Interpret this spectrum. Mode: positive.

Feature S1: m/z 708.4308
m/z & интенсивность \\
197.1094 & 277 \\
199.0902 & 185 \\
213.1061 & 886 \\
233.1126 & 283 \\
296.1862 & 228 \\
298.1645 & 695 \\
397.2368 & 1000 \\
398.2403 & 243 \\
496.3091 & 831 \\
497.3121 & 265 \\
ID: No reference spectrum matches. No formula scored well. RT 2.8 min.

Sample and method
Source given for the study: Skin microbe isolates
MS platform: impact HD
Sample metadata: medium: TSB; material: culture extract of skin isolate; setting: human skin isolate; extract: SPE HLB, 100% MeOH elution
Title: Human Skin Microbiome Isolates
MassIVE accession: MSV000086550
